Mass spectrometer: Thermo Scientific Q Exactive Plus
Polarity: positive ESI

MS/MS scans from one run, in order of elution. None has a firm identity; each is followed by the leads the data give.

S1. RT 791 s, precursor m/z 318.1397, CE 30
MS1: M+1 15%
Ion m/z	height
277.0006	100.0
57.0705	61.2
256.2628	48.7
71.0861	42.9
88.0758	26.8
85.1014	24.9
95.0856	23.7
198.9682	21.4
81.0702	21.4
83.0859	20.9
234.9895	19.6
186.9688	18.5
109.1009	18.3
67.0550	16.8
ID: Small ions: 109.1009 C8H13+, 95.0856 C7H11+, 88.0758 C4H10NO+, 85.1014 C6H13+, 83.0859 C6H11+, 81.0702 C6H9+, 71.0861 C5H11+, 57.0705 C4H9+.

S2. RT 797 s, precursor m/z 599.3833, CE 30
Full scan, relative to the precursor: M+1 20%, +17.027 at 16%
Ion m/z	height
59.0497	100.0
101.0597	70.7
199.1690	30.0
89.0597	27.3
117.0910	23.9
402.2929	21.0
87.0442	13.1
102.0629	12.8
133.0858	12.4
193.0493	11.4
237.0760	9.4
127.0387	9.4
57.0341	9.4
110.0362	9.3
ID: Ion C28H56NO12+, likely [M+NH4]+ of C28H52O12; structure open. What was isolated is the M+1 isotope of that ion. (p = 0.85)

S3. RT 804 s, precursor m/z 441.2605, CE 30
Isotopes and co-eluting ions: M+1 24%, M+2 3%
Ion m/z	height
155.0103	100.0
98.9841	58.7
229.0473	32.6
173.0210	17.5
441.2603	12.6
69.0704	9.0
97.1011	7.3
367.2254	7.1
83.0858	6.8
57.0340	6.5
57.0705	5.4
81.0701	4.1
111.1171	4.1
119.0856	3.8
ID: Tentatively the lipid LPG O-14:1 (C20H41O8P, [M+H]+). (p = 0.63).
Annotated peaks: 441.2603: C20H42O8P+ (precursor) | 367.2254: C17H36O6P+ (loss of C3H6O2) | 229.0473: C6H14O7P+ | 173.0210: C3H10O6P+ | 155.0103: C3H8O5P+ | 111.1171: C8H15+ | 98.9841: H4O4P+ | 97.1011: C7H13+ | 83.0858: C6H11+ | 81.0701: C6H9+ | 69.0704: C5H9+ | 57.0705: C4H9+ | 57.0340: C3H5O+

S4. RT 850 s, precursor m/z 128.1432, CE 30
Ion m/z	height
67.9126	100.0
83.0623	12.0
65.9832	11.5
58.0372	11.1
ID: Ion formula probably C8H18N+. Some main peaks are unassigned, so the spectrum may be mixed.

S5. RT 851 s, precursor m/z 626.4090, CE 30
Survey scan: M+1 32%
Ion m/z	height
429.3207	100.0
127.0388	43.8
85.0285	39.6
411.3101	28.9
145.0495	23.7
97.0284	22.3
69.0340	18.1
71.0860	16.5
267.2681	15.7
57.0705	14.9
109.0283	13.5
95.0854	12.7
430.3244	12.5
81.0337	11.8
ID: [M+NH4]+ of C30H56O12; a weak lead is CCCCCCCCCCCCCCCCCC(=O)OCC1OC(OC2OC(CO)C(O)C(O)C2O)C(O)C(O)C1O or something close to it. (p = 0.52).
Annotated peaks: 429.3207: C24H45O6+ | 267.2681: C18H35O+ | 145.0495: C6H9O4+ | 127.0388: C6H7O3+ | 109.0283: C6H5O2+ | 97.0284: C5H5O2+ | 95.0854: C7H11+ | 85.0285: C4H5O2+ | 81.0337: C5H5O+ | 71.0860: C5H11+ | 69.0340: C4H5O+ | 57.0705: C4H9+

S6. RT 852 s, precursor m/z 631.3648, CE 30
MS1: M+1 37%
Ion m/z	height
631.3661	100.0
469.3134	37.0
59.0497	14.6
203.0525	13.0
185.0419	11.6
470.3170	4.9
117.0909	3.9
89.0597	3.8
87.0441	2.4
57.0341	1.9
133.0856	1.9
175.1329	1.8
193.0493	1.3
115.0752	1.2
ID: [M+Na]+ of C30H56O12; a weak lead is CCCCCCCCCCCCCCCCCC(=O)OCC1OC(OC2OC(CO)C(O)C(O)C2O)C(O)C(O)C1O or something close to it. This ion alone may not settle the call. (p = 0.51).
Annotated peaks: 631.3661: C30H56NaO12+ (precursor) | 469.3134: C24H46NaO7+ | 203.0525: C6H12NaO6+ | 185.0419: C6H10NaO5+ | 175.1329: C9H19O3+ | 117.0909: C6H13O2+ | 89.0597: C4H9O2+ | 87.0441: C4H7O2+ | 59.0497: C3H7O+ | 57.0341: C3H5O+

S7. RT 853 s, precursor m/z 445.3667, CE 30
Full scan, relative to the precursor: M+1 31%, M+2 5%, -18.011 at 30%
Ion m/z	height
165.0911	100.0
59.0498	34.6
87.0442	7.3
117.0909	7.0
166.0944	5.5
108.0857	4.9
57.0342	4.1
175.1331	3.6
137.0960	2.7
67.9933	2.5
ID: Ion C29H49O3+, likely [M+H]+ of C29H48O3; structure open. Likely class: Prenol lipids. (p = 0.86).
Possible structures for C29H48O3 [M+H]+ (probability): 9% Cc1c(C)c2c(c(C)c1O)CCC(C)(CCCC(C)CCCC(C)CCCC(C)C=O)O2 (in silico) | 4% Cc1c(C)c2c(c(C)c1O)CCC(C)(CCCC(C)CCCC(C)CCCC1(C)CO1)O2 (in silico) | 3% Cc1c(C)c2c(c(C)c1O)CC(=O)C(C)(CCCC(C)CCCC(C)CCCC(C)C)O2 | 84% none of these
Annotated peaks: 165.0911: C10H13O2+ | 117.0909: C6H13O2+ | 87.0442: C4H7O2+ | 59.0498: C3H7O+ | 57.0342: C3H5O+

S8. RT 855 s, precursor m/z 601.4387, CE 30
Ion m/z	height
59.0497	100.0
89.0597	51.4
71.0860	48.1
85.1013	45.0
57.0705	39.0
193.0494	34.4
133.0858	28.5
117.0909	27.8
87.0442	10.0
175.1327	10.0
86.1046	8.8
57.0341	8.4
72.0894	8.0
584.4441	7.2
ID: Small ions: 117.0909 C6H13O2+, 89.0597 C4H9O2+, 87.0442 C4H7O2+, 85.1013 C6H13+, 71.0860 C5H11+, 59.0497 C3H7O+, 57.0705 C4H9+, 57.0341 C3H5O+. Commonly read as 89.0597 (polyethylene glycol unit), though other structures fit. The spectrum may be mixed.

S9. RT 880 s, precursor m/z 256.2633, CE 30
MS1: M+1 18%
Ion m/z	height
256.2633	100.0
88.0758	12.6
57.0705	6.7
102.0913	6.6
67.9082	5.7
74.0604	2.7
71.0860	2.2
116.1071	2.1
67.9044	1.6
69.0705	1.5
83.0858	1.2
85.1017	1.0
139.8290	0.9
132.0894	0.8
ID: Likely Palmitamide, CCCCCCCCCCCCCCCC(N)=O or a close isomer (C16H33NO, [M+H]+). Likely class: Fatty Acyls. (p = 0.85).
Possible structures for C16H33NO [M+H]+ (probability): 85% Palmitamide, CCCCCCCCCCCCCCCC(N)=O | 15% none of these
Annotated peaks: 256.2633: C16H34NO+ (precursor) | 116.1071: C6H14NO+ | 102.0913: C5H12NO+ | 88.0758: C4H10NO+ | 85.1017: C6H13+ | 83.0858: C6H11+ | 74.0604: C3H8NO+ | 71.0860: C5H11+ | 69.0705: C5H9+ | 57.0705: C4H9+

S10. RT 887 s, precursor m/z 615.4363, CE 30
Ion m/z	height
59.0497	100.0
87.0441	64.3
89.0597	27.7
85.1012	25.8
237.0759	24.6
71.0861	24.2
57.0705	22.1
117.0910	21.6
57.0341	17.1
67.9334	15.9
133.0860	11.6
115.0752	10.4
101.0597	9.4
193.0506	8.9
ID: Small ions: 117.0910 C6H13O2+, 115.0752 C6H11O2+, 101.0597 C5H9O2+, 89.0597 C4H9O2+, 87.0441 C4H7O2+, 85.1012 C6H13+, 71.0861 C5H11+, 59.0497 C3H7O+, 57.0705 C4H9+, 57.0341 C3H5O+. Commonly read as 89.0597 (polyethylene glycol unit), though other structures fit. The spectrum may be mixed.

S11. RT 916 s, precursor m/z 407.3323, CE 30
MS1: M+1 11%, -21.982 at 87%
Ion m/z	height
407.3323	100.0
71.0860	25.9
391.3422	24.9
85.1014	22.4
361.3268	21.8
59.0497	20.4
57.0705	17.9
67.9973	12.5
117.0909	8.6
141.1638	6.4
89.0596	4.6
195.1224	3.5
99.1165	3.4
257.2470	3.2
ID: Precursor loses CH2O2 to 361.3268. Small ions: 141.1638 C10H21+, 117.0909 C6H13O2+, 99.1165 C7H15+, 89.0596 C4H9O2+, 85.1014 C6H13+, 71.0860 C5H11+, 59.0497 C3H7O+, 57.0705 C4H9+. Commonly read as 89.0596 (polyethylene glycol unit), though other structures fit.

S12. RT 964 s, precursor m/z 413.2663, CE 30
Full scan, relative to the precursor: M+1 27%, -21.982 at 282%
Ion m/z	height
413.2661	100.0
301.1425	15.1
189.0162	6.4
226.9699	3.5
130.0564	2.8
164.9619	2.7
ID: Composition C24H38NaO4+; not identified further. A better scan would help confirm this.

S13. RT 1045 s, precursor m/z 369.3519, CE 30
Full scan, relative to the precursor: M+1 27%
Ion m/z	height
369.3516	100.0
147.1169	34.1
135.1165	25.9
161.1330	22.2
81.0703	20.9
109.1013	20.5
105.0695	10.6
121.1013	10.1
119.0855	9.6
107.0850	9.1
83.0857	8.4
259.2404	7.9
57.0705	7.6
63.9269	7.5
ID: [M+H-2H2O]+ of C27H48O2; a weak lead is 5-beta-cholestan-3-beta,6-beta-diol, CC(C)CCCC(C)C1CCC2C3CC(O)C4CC(O)CCC4(C)C3CCC12C or something close to it. Likely class: Steroids and steroid derivatives. (p = 0.60).
Possible structures (probability): 14% Cholestan-3-One, CC(C)CCCC(C)C1CCC2C3CCC4CC(=O)CCC4(C)C3CCC12C as [M+H-H2O]+ | 5% 5-beta-cholestan-3-beta,6-beta-diol, CC(C)CCCC(C)C1CCC2C3CC(O)C4CC(O)CCC4(C)C3CCC12C as [M+H-2H2O]+ | 5% CC(C)CCCC(C)C1CCC2C3CCC4CC(O)CC(O)C4(C)C3CCC12C as [M+H-2H2O]+ | 3% 5alpha-Hydroxycholesterol, CC(C)CCCC(C)C1CCC2C3CCC4(O)CC(O)CCC4(C)C3CCC12C as [M+H-2H2O]+ | 3% 5beta-cholestane-3alpha,7alpha-diol, CC(C)CCCC(C)C1CCC2C3C(O)CC4CC(O)CCC4(C)C3CCC12C as [M+H-2H2O]+ | 70% none of these
Annotated peaks: 369.3516: C27H45+ (precursor) | 161.1330: C12H17+ | 147.1169: C11H15+ | 135.1165: C10H15+ | 121.1013: C9H13+ | 119.0855: C9H11+ | 109.1013: C8H13+ | 107.0850: C8H11+ | 105.0695: C8H9+ | 83.0857: C6H11+ | 81.0703: C6H9+ | 57.0705: C4H9+

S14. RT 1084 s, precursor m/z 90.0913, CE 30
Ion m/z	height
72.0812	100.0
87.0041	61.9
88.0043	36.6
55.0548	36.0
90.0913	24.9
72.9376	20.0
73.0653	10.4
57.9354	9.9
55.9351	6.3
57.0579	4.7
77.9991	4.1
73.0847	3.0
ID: Likely Dimethylethanolamine, CN(C)CCO (C4H11NO, [M+H]+). Likely class: Organonitrogen compounds. (p = 0.71).
Possible structures for C4H11NO [M+H]+ (probability): 71% Dimethylethanolamine, CN(C)CCO | 4% 1-(dimethylamino)ethanol, CC(O)N(C)C | 3% 1-(methylamino)propan-2-ol, CNCC(C)O | 22% none of these
Annotated peaks: 90.0913: C4H12NO+ (precursor) | 73.0653: C4H9O+ (loss of NH3) | 72.0812: C4H10N+ (loss of H2O) | 55.0548: C4H7+ (loss of H2O + NH3)

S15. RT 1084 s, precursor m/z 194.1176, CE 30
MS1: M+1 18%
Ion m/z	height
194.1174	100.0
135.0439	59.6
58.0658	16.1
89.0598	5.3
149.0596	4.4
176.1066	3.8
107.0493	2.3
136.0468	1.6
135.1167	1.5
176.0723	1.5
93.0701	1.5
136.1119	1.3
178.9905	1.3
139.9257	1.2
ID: [M]+ of C11H16NO2; a weak lead is (4-carboxyphenyl)methyl-trimethylazanium, C[N+](C)(C)Cc1ccc(C(=O)O)cc1 or something close to it. (p = 0.52).
Possible structures for C11H16NO2 [M]+ (probability): 34% (4-carboxyphenyl)methyl-trimethylazanium, C[N+](C)(C)Cc1ccc(C(=O)O)cc1 | 6% (3-carboxyphenyl)methyl-trimethylazanium, C[N+](C)(C)Cc1cccc(C(=O)O)c1 | 60% none of these
Annotated peaks: 194.1174: C11H16NO2+ (precursor) | 176.1066: C11H14NO+ (loss of H2O) | 149.0596: C9H9O2+ (loss of C2H7N) | 135.0439: C8H7O2+ (loss of C3H9N) | 58.0658: C3H8N+

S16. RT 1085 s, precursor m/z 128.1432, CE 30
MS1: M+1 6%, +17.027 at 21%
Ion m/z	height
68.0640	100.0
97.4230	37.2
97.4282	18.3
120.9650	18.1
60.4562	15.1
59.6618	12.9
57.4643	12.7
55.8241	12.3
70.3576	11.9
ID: Ion formula probably C8H18N+. A better scan would help confirm this. Some main peaks are unassigned, so the spectrum may be mixed.

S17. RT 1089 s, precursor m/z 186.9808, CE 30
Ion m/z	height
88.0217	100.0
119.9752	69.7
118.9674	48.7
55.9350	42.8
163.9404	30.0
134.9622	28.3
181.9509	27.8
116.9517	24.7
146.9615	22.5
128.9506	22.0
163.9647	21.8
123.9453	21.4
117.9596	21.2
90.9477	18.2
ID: Reads as inorganic or metal-containing ion. (p = 0.80) The spectrum may be mixed.
